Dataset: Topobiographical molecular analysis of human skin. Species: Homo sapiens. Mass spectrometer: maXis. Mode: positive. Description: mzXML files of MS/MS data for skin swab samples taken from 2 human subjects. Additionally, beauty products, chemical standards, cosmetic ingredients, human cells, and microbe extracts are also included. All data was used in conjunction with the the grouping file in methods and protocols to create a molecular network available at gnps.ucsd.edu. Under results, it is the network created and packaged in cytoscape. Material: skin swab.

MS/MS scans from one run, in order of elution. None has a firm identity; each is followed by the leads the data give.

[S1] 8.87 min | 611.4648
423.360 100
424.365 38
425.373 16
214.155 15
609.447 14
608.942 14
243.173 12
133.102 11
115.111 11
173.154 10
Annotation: Best ion formula, uncertain: C39H63O5+. The call may need more than this one scan. Confidence 0.59.
Peaks: 425.373 C30H49O+ (loss of C9H14O4); 423.360 C30H47O+ (loss of C9H16O4); 243.173 C17H23O+; 173.154 C10H21O2+; 133.102 C10H13+; 115.111 C7H15O+

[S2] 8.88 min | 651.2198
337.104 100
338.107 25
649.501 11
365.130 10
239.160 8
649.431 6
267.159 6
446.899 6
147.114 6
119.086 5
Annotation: Best ion formula, uncertain: C36H36NaO10+. This scan alone may not settle the call. Confidence 0.76.
Peaks: 267.159 C15H23O4+; 119.086 C9H11+

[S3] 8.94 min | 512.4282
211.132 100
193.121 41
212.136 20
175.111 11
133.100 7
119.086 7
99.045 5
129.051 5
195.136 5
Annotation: Best ion formula, uncertain: C30H58NO5+. Confidence 0.57.
Peaks: 211.132 C12H19O3+; 195.136 C12H19O2+; 193.121 C12H17O2+; 175.111 C12H15O+; 133.100 C10H13+; 119.086 C9H11+; 99.045 C5H7O2+

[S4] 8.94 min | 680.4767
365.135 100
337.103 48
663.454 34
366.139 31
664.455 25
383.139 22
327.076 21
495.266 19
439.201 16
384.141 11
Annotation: Best ion formula, uncertain: C42H67NO4P+. This scan alone may not settle the call.

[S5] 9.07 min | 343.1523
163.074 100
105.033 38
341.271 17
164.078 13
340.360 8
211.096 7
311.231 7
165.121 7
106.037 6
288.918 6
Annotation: Tentatively Di(propylene glycol) dibenzoate, CC(COCC(C)OC(=O)c1ccccc1)OC(=O)c1ccccc1 (C20H22O5, [M+H]+). This scan alone may not settle the call. Confidence 0.64.
Peaks: 211.096 C11H15O4+ (loss of C9H8O); 163.074 C10H11O2+ (loss of C10H12O3); 105.033 C7H5O+
Candidates for C20H22O5 [M+H]+, with the chance of each: Di(propylene glycol) dibenzoate, CC(COCC(C)OC(=O)c1ccccc1)OC(=O)c1ccccc1 (64%); 2-(2-benzoyloxypropoxy)propyl benzoate, CC(COC(=O)c1ccccc1)OCC(C)OC(=O)c1ccccc1 (8%); 3-(3-benzoyloxypropoxy)propyl benzoate, O=C(OCCCOCCCOC(=O)c1ccccc1)c1ccccc1 (8%); none of these (20%)

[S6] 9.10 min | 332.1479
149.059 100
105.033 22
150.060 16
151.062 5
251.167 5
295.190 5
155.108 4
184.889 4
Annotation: [M+NH4]+ of C18H18O5; probably Diethylene glycol dibenzoate, O=C(OCCOCCOC(=O)c1ccccc1)c1ccccc1 or a near isomer. Confidence 0.88.
Peaks: 149.059 C9H9O2+ (loss of C9H13NO3); 105.033 C7H5O+
Candidates for C18H18O5 [M+NH4]+, with the chance of each: Diethylene glycol dibenzoate, O=C(OCCOCCOC(=O)c1ccccc1)c1ccccc1 (48%); none of these (52%)

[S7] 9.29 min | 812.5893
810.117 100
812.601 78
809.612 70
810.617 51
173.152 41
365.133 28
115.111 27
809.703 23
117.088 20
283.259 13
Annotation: Best ion formula, uncertain: C45H82NO11+. Another ion of the same compound would help confirm this.

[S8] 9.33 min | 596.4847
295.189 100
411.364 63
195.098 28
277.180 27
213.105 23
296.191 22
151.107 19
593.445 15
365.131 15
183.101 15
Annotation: Best ion formula, uncertain: C35H66NO6+. This scan alone may not settle the call. Confidence 0.89.
Peaks: 295.189 C17H27O4+; 277.180 C17H25O3+; 195.098 C11H15O3+; 183.101 C10H15O3+

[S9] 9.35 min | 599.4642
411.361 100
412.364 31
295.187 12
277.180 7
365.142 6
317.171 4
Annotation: Best ion formula, uncertain: C38H63O5+. This scan alone may not settle the call. Confidence 0.56.
Peaks: 411.361 C29H47O+ (loss of C9H16O4); 317.171 C19H25O4+; 295.187 C17H27O4+; 277.180 C17H25O3+

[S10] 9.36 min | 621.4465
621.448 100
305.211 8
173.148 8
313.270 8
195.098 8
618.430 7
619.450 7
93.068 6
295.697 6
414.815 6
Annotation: Best ion formula, uncertain: C38H62NaO5+. Another ion of the same compound would help confirm this.

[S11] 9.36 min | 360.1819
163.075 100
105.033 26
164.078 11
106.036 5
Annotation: [M+NH4]+ of C20H22O5; probably Di(propylene glycol) dibenzoate, CC(COCC(C)OC(=O)c1ccccc1)OC(=O)c1ccccc1 or a near isomer. Likely class: Benzene and substituted derivatives. Confidence 0.83.
Peaks: 163.075 C10H11O2+ (loss of C10H15NO3); 105.033 C7H5O+
Candidates for C20H22O5 [M+NH4]+, with the chance of each: Di(propylene glycol) dibenzoate, CC(COCC(C)OC(=O)c1ccccc1)OC(=O)c1ccccc1 (34%); 2-(2-benzoyloxypropoxy)propyl benzoate, CC(COC(=O)c1ccccc1)OCC(C)OC(=O)c1ccccc1 (14%); 2-(1-benzoyloxypropan-2-yloxy)propyl benzoate, CC(COC(=O)c1ccccc1)OC(C)COC(=O)c1ccccc1 (6%); 3-(3-benzoyloxypropoxy)propyl benzoate, O=C(OCCCOCCCOC(=O)c1ccccc1)c1ccccc1 (4%); none of these (42%)

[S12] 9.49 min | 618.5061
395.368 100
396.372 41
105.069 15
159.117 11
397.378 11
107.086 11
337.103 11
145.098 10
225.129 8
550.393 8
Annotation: Best ion formula, uncertain: C38H68NO5+.
Peaks: 395.368 C29H47+; 159.117 C12H15+; 107.086 C8H11+; 105.069 C8H9+

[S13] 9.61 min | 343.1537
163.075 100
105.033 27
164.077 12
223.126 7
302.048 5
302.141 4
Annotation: [M+H]+ of C20H22O5; a weak lead is Di(propylene glycol) dibenzoate, CC(COCC(C)OC(=O)c1ccccc1)OC(=O)c1ccccc1 or something close to it. This scan alone may not settle the call. Confidence 0.65.
Peaks: 163.075 C10H11O2+ (loss of C10H12O3); 105.033 C7H5O+
Candidates for C20H22O5 [M+H]+, with the chance of each: Di(propylene glycol) dibenzoate, CC(COCC(C)OC(=O)c1ccccc1)OC(=O)c1ccccc1 (42%); 2-(2-benzoyloxypropoxy)propyl benzoate, CC(COC(=O)c1ccccc1)OCC(C)OC(=O)c1ccccc1 (10%); 3-(3-benzoyloxypropoxy)propyl benzoate, O=C(OCCCOCCCOC(=O)c1ccccc1)c1ccccc1 (9%); none of these (39%)

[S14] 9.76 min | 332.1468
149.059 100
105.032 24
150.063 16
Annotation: [M+NH4]+ of C18H18O5; probably Diethylene glycol dibenzoate, O=C(OCCOCCOC(=O)c1ccccc1)c1ccccc1 or a near isomer. Likely class: Benzene and substituted derivatives. Confidence 0.88.
Peaks: 149.059 C9H9O2+ (loss of C9H13NO3); 105.032 C7H5O+
Candidates for C18H18O5 [M+NH4]+, with the chance of each: Diethylene glycol dibenzoate, O=C(OCCOCCOC(=O)c1ccccc1)c1ccccc1 (48%); none of these (52%)
